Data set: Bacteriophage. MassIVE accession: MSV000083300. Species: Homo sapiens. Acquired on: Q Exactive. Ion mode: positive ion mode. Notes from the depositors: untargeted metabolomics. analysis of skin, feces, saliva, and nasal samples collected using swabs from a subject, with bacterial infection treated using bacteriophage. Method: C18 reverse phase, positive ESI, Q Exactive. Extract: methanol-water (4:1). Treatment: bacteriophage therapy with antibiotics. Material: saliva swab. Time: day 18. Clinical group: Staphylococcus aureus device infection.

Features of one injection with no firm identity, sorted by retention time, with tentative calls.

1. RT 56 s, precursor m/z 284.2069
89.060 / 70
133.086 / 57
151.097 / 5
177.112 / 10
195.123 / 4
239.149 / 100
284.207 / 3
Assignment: Tentatively 3,6,9,12,15-Pentaoxaheptadecan-1-ol, CCOCCOCCOCCOCCOCCO (C12H26O6, [M+NH4]+). Estimated probability 0.55.
Peaks: m/z 284.207 C12H30NO6+ precursor | m/z 239.149 C10H23O6+ loss of C2H7N | m/z 195.123 C8H19O5+ loss of C4H11NO | m/z 151.097 C6H15O4+ loss of C6H15NO2 | m/z 133.086 C6H13O3+ loss of C6H17NO3 | m/z 89.060 C4H9O2+ loss of C8H21NO4
Chance of each structure for C12H26O6 [M+NH4]+: 3,6,9,12,15-Pentaoxaheptadecan-1-ol, CCOCCOCCOCCOCCOCCO (0.55) | other (0.45)

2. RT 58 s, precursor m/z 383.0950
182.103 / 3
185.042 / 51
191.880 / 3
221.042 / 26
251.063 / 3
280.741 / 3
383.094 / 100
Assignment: Tentative composition C15H20NaO10+. Estimated probability 0.88.
Peaks: m/z 383.094 C15H20NaO10+ precursor | m/z 221.042 C9H10NaO5+ loss of C6H10O5 | m/z 185.042 C6H10NaO5+ loss of C9H10O5
Chance of each structure for C15H20O10 [M+Na]+: Benzoic acid + 1O, 2MeO, O-Hex, COc1cc(C(=O)OC2OC(CO)C(O)C(O)C2O)cc(OC)c1O (0.17) | COc1cc(C(=O)OC2OC(CO)C(O)C(O)C2O)cc(O)c1OC (0.10) | Glucosyringic acid, COc1cc(C(=O)O)cc(OC)c1OC1OC(CO)C(O)C(O)C1O (0.08) | COc1cc(C(=O)O)cc(CO)c1OC1OC(CO)C(O)C(O)C1O (0.06) | COc1cc(C(=O)OC2C(O)C(O)C(O)C(O)C2O)cc(OC)c1O (0.04) | other (0.55)

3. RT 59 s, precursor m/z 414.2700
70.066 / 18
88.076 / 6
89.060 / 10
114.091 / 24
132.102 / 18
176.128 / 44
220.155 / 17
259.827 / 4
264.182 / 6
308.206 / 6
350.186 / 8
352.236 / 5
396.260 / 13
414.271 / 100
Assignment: Likely formula C18H39NO9 ([M+H]+, ion C18H40NO9+). Estimated probability 0.82.
Peaks: m/z 414.271 C18H40NO9+ precursor | m/z 396.260 C18H38NO8+ loss of H2O | m/z 308.206 C14H30NO6+ loss of C4H10O3 | m/z 264.182 C12H26NO5+ loss of C6H14O4 | m/z 220.155 C10H22NO4+ loss of C8H18O5 | m/z 176.128 C8H18NO3+ | m/z 132.102 C6H14NO2+ | m/z 114.091 C6H12NO+ | m/z 89.060 C4H9O2+ | m/z 88.076 C4H10NO+ | m/z 70.066 C4H8N+
Chance of each structure for C18H39NO9 [M+H]+: OCCOCCOCCNCCOCCOCCOCCOCCOCCO (0.34) | OCCOCCOCCOCCNCCOCCOCCOCCOCCO (0.21) | OCCOCCNCCOCCOCCOCCOCCOCCOCCO (0.05) | other (0.40)

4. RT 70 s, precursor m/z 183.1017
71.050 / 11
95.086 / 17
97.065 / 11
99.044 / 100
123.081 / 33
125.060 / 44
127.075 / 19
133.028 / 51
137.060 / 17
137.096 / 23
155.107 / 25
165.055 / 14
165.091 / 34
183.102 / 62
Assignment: Likely formula C10H14O3 ([M+H]+, ion C10H15O3+). Estimated probability 0.80.
Peaks: m/z 183.102 C10H15O3+ precursor | m/z 165.091 C10H13O2+ loss of H2O | m/z 155.107 C9H15O2+ loss of CO | m/z 137.096 C9H13O+ loss of CH2O2 | m/z 137.060 C8H9O2+ loss of C2H6O | m/z 127.075 C7H11O2+ loss of C3H4O | m/z 125.060 C7H9O2+ loss of C3H6O | m/z 123.081 C8H11O+ loss of C2H4O2 | m/z 99.044 C5H7O2+ loss of C5H8O | m/z 97.065 C6H9O+ loss of C4H6O2 | m/z 95.086 C7H11+ loss of C3H4O3 | m/z 71.050 C4H7O+ loss of C6H8O2

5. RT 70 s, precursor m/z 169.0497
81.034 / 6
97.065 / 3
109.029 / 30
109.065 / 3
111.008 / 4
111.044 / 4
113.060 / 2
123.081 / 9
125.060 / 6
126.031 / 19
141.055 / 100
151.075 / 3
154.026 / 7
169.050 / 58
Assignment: Likely formula C8H8O4 ([M+H]+, ion C8H9O4+). Estimated probability 0.83.
Peaks: m/z 169.050 C8H9O4+ precursor | m/z 141.055 C7H9O3+ loss of CO | m/z 126.031 C6H6O3+• | m/z 125.060 C7H9O2+ loss of CO2 | m/z 111.044 C6H7O2+ loss of C2H2O2 | m/z 111.008 C5H3O3+ loss of C3H6O | m/z 109.029 C6H5O2+ loss of C2H4O2 | m/z 81.034 C5H5O+ loss of C3H4O3
Chance of each structure for C8H8O4 [M+H]+: 2,6-Dimethoxyquinone, COC1=CC(=O)C=C(OC)C1=O (0.30) | 2,5-Dimethoxy-1,4-benzoquinone, COC1=CC(=O)C(OC)=CC1=O (0.17) | 4,5-dimethoxycyclohexa-3,5-diene-1,2-dione, COC1=CC(=O)C(=O)C=C1OC (0.09) | 3,5-dimethoxycyclohexa-3,5-diene-1,2-dione, COC1=CC(=O)C(=O)C(OC)=C1 (0.05) | other (0.39)

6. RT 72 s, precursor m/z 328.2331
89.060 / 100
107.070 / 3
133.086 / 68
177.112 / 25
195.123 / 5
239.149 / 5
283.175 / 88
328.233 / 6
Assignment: Tentatively CCOCCOCCOCCOCCOCCOCCO (C14H30O7, [M+NH4]+). Estimated probability 0.63.
Peaks: m/z 328.233 C14H34NO7+ precursor | m/z 283.175 C12H27O7+ loss of C2H7N | m/z 239.149 C10H23O6+ loss of C4H11NO | m/z 195.123 C8H19O5+ loss of C6H15NO2 | m/z 177.112 C8H17O4+ loss of C6H17NO3 | m/z 133.086 C6H13O3+ loss of C8H21NO4 | m/z 89.060 C4H9O2+
Chance of each structure for C14H30O7 [M+NH4]+: CCOCCOCCOCCOCCOCCOCCO (0.63) | other (0.37)

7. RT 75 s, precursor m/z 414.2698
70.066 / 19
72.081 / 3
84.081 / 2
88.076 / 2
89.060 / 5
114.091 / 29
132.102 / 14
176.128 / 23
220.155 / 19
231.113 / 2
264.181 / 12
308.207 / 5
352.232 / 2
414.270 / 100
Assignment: Likely formula C18H39NO9 ([M+H]+, ion C18H40NO9+). Estimated probability 0.83.
Peaks: m/z 414.270 C18H40NO9+ precursor | m/z 352.232 C16H34NO7+ loss of C2H6O2 | m/z 308.207 C14H30NO6+ loss of C4H10O3 | m/z 264.181 C12H26NO5+ loss of C6H14O4 | m/z 220.155 C10H22NO4+ loss of C8H18O5 | m/z 176.128 C8H18NO3+ | m/z 132.102 C6H14NO2+ | m/z 114.091 C6H12NO+ | m/z 89.060 C4H9O2+ | m/z 88.076 C4H10NO+ | m/z 84.081 C5H10N+ | m/z 72.081 C4H10N+ | m/z 70.066 C4H8N+
Chance of each structure for C18H39NO9 [M+H]+: OCCOCCOCCNCCOCCOCCOCCOCCOCCO (0.34) | OCCOCCOCCOCCNCCOCCOCCOCCOCCO (0.21) | OCCOCCNCCOCCOCCOCCOCCOCCOCCO (0.05) | other (0.40)

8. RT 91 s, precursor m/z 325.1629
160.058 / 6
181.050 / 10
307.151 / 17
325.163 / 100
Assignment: Likely formula C15H26O6 ([M+Na]+, ion C15H26NaO6+). A better scan would help confirm this. Estimated probability 0.90.
Peaks: m/z 325.163 C15H26NaO6+ precursor | m/z 307.151 C15H24NaO5+ loss of H2O

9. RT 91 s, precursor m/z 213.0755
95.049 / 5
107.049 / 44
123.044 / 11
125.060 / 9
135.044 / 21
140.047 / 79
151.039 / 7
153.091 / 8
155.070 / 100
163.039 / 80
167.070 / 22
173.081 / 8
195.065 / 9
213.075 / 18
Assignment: [M+H]+ of C10H12O5, probably Danielone, COc1cc(C(=O)CO)cc(OC)c1O. Estimated probability 0.74.
Peaks: m/z 213.075 C10H13O5+ precursor | m/z 195.065 C10H11O4+ loss of H2O | m/z 167.070 C9H11O3+ loss of CH2O2 | m/z 163.039 C9H7O3+ loss of CH6O2 | m/z 155.070 C8H11O3+ loss of C2H2O2 | m/z 151.039 C8H7O3+ loss of C2H6O2 | m/z 140.047 C7H8O3+• | m/z 135.044 C8H7O2+ methylenedioxybenzyl or methoxybenzoyl | m/z 125.060 C7H9O2+ loss of C3H4O3 | m/z 123.044 C7H7O2+ loss of C3H6O3 | m/z 107.049 C7H7O+ loss of C3H6O4 | m/z 95.049 C6H7O+ loss of C4H6O4
Chance of each structure for C10H12O5 [M+H]+: Danielone, COc1cc(C(=O)CO)cc(OC)c1O (0.74) | other (0.26)

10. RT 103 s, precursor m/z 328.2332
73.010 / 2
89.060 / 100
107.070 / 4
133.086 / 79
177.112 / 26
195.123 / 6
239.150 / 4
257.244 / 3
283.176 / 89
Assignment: Tentatively CCOCCOCCOCCOCCOCCOCCO (C14H30O7, [M+NH4]+). Estimated probability 0.63.
Peaks: m/z 283.176 C12H27O7+ loss of C2H7N | m/z 195.123 C8H19O5+ loss of C6H15NO2 | m/z 177.112 C8H17O4+ loss of C6H17NO3 | m/z 133.086 C6H13O3+ loss of C8H21NO4 | m/z 107.070 C4H11O3+ | m/z 89.060 C4H9O2+
Chance of each structure for C14H30O7 [M+NH4]+: CCOCCOCCOCCOCCOCCOCCO (0.63) | other (0.37)

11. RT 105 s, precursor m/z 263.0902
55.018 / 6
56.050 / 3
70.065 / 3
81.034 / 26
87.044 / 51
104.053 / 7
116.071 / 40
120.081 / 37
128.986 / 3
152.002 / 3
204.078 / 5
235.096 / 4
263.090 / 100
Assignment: Small ions: 120.081 C8H10N+, 116.071 C5H10NO2+, 87.044 C4H7O2+, 81.034 C5H5O+, 70.065 C4H8N+, 55.018 C3H3O+.

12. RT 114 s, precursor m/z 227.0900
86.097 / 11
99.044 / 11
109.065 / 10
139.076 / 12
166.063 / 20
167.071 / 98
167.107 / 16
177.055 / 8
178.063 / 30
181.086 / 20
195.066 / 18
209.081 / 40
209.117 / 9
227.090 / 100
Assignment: Small ions: 167.071 C9H11O3+, 139.076 C8H11O2+, 109.065 C7H9O+, 99.044 C5H7O2+.

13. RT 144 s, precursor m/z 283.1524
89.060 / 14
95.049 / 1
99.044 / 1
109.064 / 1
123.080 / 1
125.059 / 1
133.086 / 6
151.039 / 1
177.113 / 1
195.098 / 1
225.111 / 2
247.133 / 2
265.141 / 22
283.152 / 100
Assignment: Likely formula C13H24O5 ([M+Na]+, ion C13H24NaO5+). Estimated probability 0.72.
Peaks: m/z 283.152 C13H24NaO5+ precursor | m/z 265.141 C13H22NaO4+ loss of H2O | m/z 225.111 C10H18NaO4+ loss of C3H6O | m/z 177.113 C8H17O4+ loss of C5H7NaO | m/z 133.086 C6H13O3+ loss of C7H11NaO2 | m/z 125.059 C7H9O2+ loss of C6H15NaO3 | m/z 99.044 C5H7O2+ loss of C8H17NaO3 | m/z 95.049 C6H7O+ loss of C7H17NaO4 | m/z 89.060 C4H9O2+ loss of C9H15NaO3

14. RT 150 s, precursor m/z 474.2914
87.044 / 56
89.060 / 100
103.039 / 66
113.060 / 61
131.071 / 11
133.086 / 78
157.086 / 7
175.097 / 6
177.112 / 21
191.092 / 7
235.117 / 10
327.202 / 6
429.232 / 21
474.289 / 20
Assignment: Likely formula C20H40O11 ([M+NH4]+, ion C20H44NO11+). A better scan would help confirm this. Estimated probability 0.88.
Peaks: m/z 474.289 C20H44NO11+ precursor | m/z 327.202 C14H31O8+ loss of C6H13NO3 | m/z 235.117 C10H19O6+ | m/z 191.092 C8H15O5+ | m/z 177.112 C8H17O4+ | m/z 175.097 C8H15O4+ | m/z 157.086 C8H13O3+ | m/z 133.086 C6H13O3+ | m/z 131.071 C6H11O3+ | m/z 113.060 C6H9O2+ | m/z 103.039 C4H7O3+ | m/z 89.060 C4H9O2+ | m/z 87.044 C4H7O2+
Chance of each structure for C20H40O11 [M+NH4]+: CCOC(=O)COCCOCCOCCOCCOCCOCCOCCOCCO (in silico) (0.09) | COC(=O)CCOCCOCCOCCOCCOCCOCCOCCOCCO (0.03) | other (0.88)

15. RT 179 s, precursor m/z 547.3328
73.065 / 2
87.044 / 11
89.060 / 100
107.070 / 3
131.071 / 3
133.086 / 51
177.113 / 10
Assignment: Tentatively dodecaethylene glycol, OCCOCCOCCOCCOCCOCCOCCOCCOCCOCCOCCOCCO (C24H50O13, [M+H]+). Estimated probability 0.61.
Peaks: m/z 177.113 C8H17O4+ | m/z 133.086 C6H13O3+ | m/z 89.060 C4H9O2+ | m/z 87.044 C4H7O2+
Chance of each structure for C24H50O13 [M+H]+: dodecaethylene glycol, OCCOCCOCCOCCOCCOCCOCCOCCOCCOCCOCCOCCO (0.61) | other (0.39)

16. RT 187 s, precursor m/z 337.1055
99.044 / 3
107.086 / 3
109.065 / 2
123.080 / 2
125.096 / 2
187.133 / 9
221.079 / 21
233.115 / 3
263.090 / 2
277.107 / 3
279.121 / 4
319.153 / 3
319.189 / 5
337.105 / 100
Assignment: Small ions: 125.096 C8H13O+, 123.080 C8H11O+, 109.065 C7H9O+, 107.086 C8H11+, 99.044 C5H7O2+.

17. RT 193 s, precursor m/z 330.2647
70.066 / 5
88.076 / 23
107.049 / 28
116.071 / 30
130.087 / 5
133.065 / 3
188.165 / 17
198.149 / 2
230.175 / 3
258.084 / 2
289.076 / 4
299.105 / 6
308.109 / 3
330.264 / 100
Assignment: Tentative composition C18H36NO4+. Estimated probability 0.55.
Peaks: m/z 330.264 C18H36NO4+ precursor | m/z 230.175 C12H24NO3+ loss of C6H12O | m/z 198.149 C11H20NO2+ loss of C7H16O2 | m/z 188.165 C10H22NO2+ loss of C8H14O2 | m/z 133.065 C9H9O+ loss of C9H27NO3 | m/z 130.087 C6H12NO2+ | m/z 116.071 C5H10NO2+ | m/z 107.049 C7H7O+ | m/z 88.076 C4H10NO+ | m/z 70.066 C4H8N+

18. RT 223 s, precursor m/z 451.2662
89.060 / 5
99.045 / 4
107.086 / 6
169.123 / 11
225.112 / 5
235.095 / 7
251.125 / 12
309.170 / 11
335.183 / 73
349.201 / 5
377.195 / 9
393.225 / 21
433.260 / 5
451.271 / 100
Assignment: Small ions: 107.086 C8H11+, 89.060 C4H9O2+. Tentative formulas, best first: C23H40NaO7+ (score 0.24, explains 71%).

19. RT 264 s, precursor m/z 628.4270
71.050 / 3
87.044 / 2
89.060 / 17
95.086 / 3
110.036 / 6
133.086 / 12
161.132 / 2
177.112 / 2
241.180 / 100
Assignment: Likely formula C30H58O12 ([M+NH4]+, ion C30H62NO12+). Estimated probability 0.85.
Peaks: m/z 241.180 C14H25O3+ | m/z 133.086 C6H13O3+ | m/z 89.060 C4H9O2+

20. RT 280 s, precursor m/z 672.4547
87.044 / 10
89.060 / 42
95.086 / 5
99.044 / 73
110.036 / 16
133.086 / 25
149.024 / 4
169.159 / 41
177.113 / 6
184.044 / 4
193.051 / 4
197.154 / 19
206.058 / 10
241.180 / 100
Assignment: Tentative composition C32H66NO13+. The call may need more than this one scan. Estimated probability 0.52.
Peaks: m/z 241.180 C14H25O3+ | m/z 197.154 C12H21O2+ | m/z 177.113 C8H17O4+ | m/z 169.159 C11H21O+ | m/z 149.024 C8H5O3+ | m/z 133.086 C6H13O3+ | m/z 110.036 C6H6O2+• | m/z 99.044 C5H7O2+ | m/z 95.086 C7H11+ | m/z 89.060 C4H9O2+ | m/z 87.044 C4H7O2+

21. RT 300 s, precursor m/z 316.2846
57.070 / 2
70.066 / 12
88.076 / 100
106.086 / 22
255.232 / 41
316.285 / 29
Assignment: Likely N,N-bis(2-hydroxyethyl)tetradecanamide, CCCCCCCCCCCCCC(=O)N(CCO)CCO or a close isomer (C18H37NO3, [M+H]+). Estimated probability 0.72.
Peaks: m/z 316.285 C18H38NO3+ precursor | m/z 255.232 C16H31O2+ loss of C2H7NO | m/z 106.086 C4H12NO2+ | m/z 88.076 C4H10NO+ | m/z 70.066 C4H8N+
Chance of each structure for C18H37NO3 [M+H]+: N,N-bis(2-hydroxyethyl)tetradecanamide, CCCCCCCCCCCCCC(=O)N(CCO)CCO (0.72) | other (0.28)

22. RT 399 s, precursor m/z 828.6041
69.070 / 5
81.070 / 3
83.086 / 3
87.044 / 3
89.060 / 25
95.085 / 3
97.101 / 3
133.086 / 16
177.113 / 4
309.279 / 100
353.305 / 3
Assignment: Tentatively CCCCCCCCC=CCCCCCCCC(=O)OCCOCCOCCOCCOCCOCCOCCOCCOCCOCCOCCOCCO or a related isomer (C42H82O14, [M+NH4]+). Estimated probability 0.69.
Peaks: m/z 309.279 C20H37O2+ | m/z 133.086 C6H13O3+ | m/z 89.060 C4H9O2+ | m/z 69.070 C5H9+
Chance of each structure for C42H82O14 [M+NH4]+: CCCCCCCCC=CCCCCCCCC(=O)OCCOCCOCCOCCOCCOCCOCCOCCOCCOCCOCCOCCO (0.69) | other (0.31)

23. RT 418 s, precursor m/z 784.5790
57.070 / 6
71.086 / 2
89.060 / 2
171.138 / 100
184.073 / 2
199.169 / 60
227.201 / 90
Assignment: Likely CCCCCCCCCCCC(=O)OCCOCCOCCOCCOCCOCCOCCOCCOCCOCCOC(=O)CCCCCCC or a close isomer (C40H78O13, [M+NH4]+). Class: Glycerolipids. Estimated probability 0.72.
Peaks: m/z 227.201 C14H27O2+ | m/z 199.169 C12H23O2+ | m/z 171.138 C10H19O2+ | m/z 57.070 C4H9+
Chance of each structure for C40H78O13 [M+NH4]+: CCCCCCCCCCCC(=O)OCCOCCOCCOCCOCCOCCOCCOCCOCCOCCOC(=O)CCCCCCC (0.72) | CCCCCCCCCCCC(=O)OCCOCCOCCOCCOCCOCCOCCOCCOCCOCCOC(=O)C(CC)CCCC (0.05) | other (0.23)

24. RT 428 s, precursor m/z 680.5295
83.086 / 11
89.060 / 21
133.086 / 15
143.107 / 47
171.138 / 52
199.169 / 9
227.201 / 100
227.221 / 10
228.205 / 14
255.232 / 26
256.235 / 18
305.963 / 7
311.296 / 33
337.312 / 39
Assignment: Small ions: 171.138 C10H19O2+, 143.107 C8H15O2+, 133.086 C6H13O3+, 89.060 C4H9O2+, 83.086 C6H11+. Tentative formulas, best first: C36H74NO10+ (score 0.16, explains 77%).

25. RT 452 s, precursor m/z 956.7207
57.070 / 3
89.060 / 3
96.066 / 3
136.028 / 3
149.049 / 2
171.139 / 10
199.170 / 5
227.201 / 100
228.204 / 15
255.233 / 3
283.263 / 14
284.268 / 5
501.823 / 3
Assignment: Likely formula C50H98O15 ([M+NH4]+, ion C50H102NO15+). Estimated probability 0.86.
Peaks: m/z 283.263 C18H35O2+ | m/z 227.201 C14H27O2+ | m/z 199.170 C12H23O2+ | m/z 171.139 C10H19O2+
Chance of each structure for C50H98O15 [M+NH4]+: CCCCCCCCCCCCCC(=O)OCCOCCOCCOCCOCCOCCOCCOCCOCCOCCOCCOCCOC(=O)CCCCCCCCCCC (in silico) (0.22) | other (0.78)

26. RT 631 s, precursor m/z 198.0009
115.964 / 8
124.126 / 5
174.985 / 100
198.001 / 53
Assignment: Likely inorganic or metal-containing ion. A better scan would help confirm this. Estimated probability 0.78.

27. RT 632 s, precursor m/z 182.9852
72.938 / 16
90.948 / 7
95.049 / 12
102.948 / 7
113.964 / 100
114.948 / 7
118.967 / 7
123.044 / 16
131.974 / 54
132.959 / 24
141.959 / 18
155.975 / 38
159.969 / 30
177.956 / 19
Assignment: Likely inorganic or metal-containing ion. Estimated probability 0.80.

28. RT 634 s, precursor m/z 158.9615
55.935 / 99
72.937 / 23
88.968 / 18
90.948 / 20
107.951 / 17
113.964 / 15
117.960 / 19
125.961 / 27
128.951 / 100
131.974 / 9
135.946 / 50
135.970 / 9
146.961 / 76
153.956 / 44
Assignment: Likely inorganic or metal-containing ion. Estimated probability 0.80.

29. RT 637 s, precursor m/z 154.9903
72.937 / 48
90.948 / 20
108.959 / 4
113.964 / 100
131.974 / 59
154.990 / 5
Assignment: Likely inorganic or metal-containing ion. Estimated probability 0.80.
